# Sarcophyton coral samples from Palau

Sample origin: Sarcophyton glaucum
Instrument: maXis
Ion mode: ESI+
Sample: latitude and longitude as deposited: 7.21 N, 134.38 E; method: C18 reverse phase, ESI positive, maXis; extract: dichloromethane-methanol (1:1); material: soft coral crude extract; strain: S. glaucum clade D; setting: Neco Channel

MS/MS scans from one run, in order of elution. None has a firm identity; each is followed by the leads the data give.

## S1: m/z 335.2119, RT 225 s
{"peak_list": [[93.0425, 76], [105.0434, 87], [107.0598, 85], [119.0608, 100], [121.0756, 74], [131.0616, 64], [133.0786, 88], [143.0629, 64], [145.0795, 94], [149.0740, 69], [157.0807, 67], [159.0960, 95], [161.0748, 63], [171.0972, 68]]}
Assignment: Small ions: 119.0608 C7H7N2+, 107.0598 C6H7N2+. Formula: undetermined. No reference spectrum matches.

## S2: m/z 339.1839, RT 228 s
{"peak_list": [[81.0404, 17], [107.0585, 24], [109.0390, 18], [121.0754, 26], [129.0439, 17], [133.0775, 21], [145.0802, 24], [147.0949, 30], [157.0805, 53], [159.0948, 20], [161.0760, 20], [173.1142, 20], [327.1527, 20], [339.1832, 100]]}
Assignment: Small ions: 109.0390 C5H5N2O+. Formula: undetermined. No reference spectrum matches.

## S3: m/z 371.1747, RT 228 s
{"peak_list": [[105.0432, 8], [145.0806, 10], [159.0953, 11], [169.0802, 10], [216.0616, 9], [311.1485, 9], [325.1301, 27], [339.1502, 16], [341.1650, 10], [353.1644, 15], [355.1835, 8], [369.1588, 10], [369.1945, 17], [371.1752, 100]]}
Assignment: Losses from the precursor: H2O to 353.1644. Formula: undetermined. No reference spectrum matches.

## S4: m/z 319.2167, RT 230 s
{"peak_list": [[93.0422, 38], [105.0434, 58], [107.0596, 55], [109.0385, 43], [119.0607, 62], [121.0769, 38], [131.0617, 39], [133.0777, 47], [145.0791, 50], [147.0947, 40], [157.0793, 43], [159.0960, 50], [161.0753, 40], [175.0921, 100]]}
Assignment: Small ions: 119.0607 C7H7N2+. Formula: undetermined. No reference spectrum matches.

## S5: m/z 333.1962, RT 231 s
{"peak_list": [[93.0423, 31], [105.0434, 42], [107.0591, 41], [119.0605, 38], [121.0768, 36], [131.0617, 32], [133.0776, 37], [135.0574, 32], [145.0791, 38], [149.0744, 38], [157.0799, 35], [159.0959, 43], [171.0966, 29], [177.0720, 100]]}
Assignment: Small ions: 119.0605 C7H7N2+. Formula: undetermined. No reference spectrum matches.

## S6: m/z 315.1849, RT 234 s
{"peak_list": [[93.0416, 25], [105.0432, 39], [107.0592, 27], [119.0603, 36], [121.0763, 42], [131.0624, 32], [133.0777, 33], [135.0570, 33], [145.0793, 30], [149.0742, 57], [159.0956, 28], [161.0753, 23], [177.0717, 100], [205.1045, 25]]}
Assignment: Small ions: 119.0603 C7H7N2+. Formula: undetermined. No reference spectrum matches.

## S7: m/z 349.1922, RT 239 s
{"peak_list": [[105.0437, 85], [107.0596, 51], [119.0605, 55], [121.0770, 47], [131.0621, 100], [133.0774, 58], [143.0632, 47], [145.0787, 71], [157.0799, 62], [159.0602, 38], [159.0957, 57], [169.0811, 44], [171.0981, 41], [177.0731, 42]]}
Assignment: Small ions: 119.0605 C7H7N2+. Formula: undetermined. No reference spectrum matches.

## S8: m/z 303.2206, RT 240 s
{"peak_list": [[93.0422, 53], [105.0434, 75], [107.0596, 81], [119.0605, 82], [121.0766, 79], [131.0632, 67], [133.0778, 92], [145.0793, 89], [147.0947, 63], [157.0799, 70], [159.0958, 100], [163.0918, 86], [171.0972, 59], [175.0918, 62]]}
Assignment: Formula: undetermined. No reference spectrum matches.

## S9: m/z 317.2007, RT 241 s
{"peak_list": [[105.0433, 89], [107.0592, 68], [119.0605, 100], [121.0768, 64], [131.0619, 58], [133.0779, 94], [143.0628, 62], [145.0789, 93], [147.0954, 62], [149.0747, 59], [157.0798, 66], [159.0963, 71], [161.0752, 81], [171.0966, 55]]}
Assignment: Small ions: 119.0605 C7H7N2+. Formula: undetermined. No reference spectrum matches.

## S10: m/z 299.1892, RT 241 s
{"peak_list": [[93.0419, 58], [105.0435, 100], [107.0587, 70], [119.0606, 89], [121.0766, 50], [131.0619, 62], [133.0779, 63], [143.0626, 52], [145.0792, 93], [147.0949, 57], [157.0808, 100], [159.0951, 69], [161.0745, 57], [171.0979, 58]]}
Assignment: Formula: undetermined. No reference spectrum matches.

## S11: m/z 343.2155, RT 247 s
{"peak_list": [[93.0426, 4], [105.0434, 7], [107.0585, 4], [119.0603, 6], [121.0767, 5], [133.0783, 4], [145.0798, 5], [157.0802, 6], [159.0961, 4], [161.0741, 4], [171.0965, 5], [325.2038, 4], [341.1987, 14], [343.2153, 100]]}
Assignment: Losses from the precursor: H2O to 325.2038. Small ions: 119.0603 C7H7N2+. Formula: undetermined. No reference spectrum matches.

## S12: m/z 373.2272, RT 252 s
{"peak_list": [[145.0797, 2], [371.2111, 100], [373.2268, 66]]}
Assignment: Tentative composition C25H29N2O+. A better scan would help confirm this.

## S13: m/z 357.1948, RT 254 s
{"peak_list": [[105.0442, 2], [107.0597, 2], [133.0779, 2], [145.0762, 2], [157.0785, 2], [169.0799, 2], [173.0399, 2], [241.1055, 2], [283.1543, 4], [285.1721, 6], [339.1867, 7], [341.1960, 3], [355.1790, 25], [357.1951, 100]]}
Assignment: Formula candidates: C17H30N2O4P+ 0.54. The first would be C17H29N2O4P as [M+H]+. Under C17H30N2O4P+: assigned ions: 107.0597 C6H7N2+, 105.0442 C6H5N2+. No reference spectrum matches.

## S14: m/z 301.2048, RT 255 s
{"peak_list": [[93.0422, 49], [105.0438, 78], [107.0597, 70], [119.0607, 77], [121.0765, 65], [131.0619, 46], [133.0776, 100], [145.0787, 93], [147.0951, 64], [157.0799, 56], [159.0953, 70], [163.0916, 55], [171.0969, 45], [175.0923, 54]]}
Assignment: Formula: undetermined. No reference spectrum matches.

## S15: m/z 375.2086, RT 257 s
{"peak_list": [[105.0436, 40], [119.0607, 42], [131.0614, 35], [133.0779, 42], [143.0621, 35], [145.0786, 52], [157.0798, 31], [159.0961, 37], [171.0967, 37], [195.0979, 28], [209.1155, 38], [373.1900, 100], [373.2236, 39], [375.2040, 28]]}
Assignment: Small ions: 119.0607 C7H7N2+. Formula: undetermined. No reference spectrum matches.

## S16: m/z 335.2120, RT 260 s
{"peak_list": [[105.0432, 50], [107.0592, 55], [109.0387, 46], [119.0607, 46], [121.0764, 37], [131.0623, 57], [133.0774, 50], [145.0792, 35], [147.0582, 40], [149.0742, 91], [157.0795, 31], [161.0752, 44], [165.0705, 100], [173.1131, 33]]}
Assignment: Small ions: 119.0607 C7H7N2+. Formula: undetermined. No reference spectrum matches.

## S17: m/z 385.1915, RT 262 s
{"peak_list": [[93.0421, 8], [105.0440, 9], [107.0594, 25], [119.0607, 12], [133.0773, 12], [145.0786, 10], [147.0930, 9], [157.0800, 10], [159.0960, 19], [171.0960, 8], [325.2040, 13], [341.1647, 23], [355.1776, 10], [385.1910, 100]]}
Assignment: Small ions: 119.0607 C7H7N2+. Formula: undetermined. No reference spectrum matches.

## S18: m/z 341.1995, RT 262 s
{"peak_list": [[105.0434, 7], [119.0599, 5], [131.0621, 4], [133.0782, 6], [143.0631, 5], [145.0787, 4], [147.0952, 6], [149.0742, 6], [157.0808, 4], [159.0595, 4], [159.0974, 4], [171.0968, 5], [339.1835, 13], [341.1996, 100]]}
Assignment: Small ions: 119.0599 C7H7N2+. Formula: undetermined. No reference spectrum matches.

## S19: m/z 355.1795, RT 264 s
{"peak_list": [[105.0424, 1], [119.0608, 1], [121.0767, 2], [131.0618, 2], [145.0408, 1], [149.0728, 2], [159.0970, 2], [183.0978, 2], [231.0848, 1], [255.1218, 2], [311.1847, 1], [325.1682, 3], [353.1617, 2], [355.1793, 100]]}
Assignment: Losses from the precursor: CH2O to 325.1682. Small ions: 119.0608 C7H7N2+. Formula: undetermined. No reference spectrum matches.

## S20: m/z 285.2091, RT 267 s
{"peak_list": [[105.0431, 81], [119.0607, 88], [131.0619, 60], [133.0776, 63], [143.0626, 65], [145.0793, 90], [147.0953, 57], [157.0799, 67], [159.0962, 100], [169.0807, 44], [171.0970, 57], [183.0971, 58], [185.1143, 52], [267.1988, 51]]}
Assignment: Losses from the precursor: H2O to 267.1988. Small ions: 119.0607 C7H7N2+. Formula: undetermined. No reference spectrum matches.

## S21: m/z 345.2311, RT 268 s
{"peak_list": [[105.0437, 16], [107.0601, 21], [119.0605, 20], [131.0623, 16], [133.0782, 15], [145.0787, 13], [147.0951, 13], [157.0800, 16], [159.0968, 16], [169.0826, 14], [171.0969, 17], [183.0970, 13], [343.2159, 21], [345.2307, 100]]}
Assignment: Small ions: 119.0605 C7H7N2+, 107.0601 C6H7N2+. Formula: undetermined. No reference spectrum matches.

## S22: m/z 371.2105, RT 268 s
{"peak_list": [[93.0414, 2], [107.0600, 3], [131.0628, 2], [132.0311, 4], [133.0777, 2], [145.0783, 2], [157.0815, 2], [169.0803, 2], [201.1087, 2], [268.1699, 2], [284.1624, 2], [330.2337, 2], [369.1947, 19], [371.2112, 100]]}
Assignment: Small ions: 107.0600 C6H7N2+. Formula candidates: C18H32N2O4P+ 0.10. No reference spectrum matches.

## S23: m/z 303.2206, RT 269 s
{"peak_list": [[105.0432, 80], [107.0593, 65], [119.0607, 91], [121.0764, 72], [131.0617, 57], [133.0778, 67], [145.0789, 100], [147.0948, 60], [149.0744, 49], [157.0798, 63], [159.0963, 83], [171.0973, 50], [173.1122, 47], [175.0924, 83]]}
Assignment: Formula: undetermined. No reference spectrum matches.

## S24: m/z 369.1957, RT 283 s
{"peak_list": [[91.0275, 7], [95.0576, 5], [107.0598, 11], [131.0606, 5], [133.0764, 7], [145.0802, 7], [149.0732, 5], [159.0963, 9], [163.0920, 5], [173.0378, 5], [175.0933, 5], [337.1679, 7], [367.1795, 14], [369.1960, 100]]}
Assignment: Losses from the precursor: CH4O to 337.1679. Small ions: 107.0598 C6H7N2+. Formula: undetermined. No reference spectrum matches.

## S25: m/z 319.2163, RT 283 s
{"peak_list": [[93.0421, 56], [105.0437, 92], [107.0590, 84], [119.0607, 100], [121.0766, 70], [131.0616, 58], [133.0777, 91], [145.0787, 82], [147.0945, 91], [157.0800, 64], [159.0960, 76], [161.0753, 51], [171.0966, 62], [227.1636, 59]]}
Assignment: Small ions: 119.0607 C7H7N2+. Formula: undetermined. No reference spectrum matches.

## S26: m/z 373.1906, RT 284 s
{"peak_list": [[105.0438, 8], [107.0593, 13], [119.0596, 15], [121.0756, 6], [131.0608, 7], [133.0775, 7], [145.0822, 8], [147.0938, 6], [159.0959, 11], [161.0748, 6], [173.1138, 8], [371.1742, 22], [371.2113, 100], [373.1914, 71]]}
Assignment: Formula: undetermined. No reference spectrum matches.

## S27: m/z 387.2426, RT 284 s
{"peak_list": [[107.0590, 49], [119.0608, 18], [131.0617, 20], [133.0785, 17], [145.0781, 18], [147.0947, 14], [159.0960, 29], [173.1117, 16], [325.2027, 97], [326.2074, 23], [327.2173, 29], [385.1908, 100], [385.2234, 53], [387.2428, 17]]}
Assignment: Small ions: 119.0608 C7H7N2+. Formula: undetermined. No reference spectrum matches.

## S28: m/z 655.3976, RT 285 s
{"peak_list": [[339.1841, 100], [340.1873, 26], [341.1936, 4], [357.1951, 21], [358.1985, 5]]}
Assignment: The ion is C40H56NaO6+. Much of the strong signal is not assigned to this ion.

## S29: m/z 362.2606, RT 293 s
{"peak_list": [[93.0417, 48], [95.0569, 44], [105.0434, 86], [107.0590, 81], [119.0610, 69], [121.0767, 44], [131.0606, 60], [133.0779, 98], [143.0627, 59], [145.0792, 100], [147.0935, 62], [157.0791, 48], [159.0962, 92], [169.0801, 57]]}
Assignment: Formula: undetermined. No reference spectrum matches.
